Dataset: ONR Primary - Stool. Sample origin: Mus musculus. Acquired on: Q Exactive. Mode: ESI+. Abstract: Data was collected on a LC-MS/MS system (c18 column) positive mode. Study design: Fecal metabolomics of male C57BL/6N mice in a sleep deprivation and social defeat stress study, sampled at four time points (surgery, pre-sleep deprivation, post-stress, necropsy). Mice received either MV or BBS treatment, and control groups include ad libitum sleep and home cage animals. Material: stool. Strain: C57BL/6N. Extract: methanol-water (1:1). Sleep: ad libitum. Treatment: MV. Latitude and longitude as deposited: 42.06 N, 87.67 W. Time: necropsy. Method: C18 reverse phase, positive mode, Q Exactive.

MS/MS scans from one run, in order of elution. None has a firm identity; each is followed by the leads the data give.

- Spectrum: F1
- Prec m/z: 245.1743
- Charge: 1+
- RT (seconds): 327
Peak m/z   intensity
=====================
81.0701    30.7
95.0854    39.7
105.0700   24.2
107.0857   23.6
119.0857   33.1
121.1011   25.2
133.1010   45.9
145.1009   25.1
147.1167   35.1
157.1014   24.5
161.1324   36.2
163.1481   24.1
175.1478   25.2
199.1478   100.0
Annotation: Tentative composition C13H25O4+. Estimated probability 0.69.
Peaks:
- m/z 163.1481 C12H19+ (loss of CH6O4)
- m/z 161.1324 C12H17+ (loss of CH8O4)
- m/z 157.1014 C12H13+ (loss of CH12O4)
- m/z 147.1167 C11H15+ (loss of C2H10O4)
- m/z 145.1009 C11H13+
- m/z 133.1010 C10H13+
- m/z 121.1011 C9H13+
- m/z 119.0857 C9H11+
- m/z 107.0857 C8H11+
- m/z 105.0700 C8H9+
- m/z 95.0854 C7H11+
- m/z 81.0701 C6H9+

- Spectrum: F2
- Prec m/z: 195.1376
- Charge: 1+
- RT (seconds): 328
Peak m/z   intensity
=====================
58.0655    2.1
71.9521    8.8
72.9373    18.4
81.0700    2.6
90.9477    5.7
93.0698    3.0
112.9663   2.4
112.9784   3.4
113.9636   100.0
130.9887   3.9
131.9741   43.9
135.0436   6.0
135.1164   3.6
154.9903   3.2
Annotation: C12H19O2+; most likely C12H18O2 as [M+H]+. No structure assigned. Some main peaks are unassigned, so the spectrum may be mixed.

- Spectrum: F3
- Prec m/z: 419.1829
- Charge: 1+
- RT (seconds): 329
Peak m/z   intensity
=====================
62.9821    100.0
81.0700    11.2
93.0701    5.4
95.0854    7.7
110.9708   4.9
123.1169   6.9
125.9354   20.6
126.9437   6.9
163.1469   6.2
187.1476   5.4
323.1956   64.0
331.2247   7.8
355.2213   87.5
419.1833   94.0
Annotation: Tentative composition C24H28NaO5+. Another ion of the same compound would help confirm this. Some main peaks are unassigned, so the spectrum may be mixed.
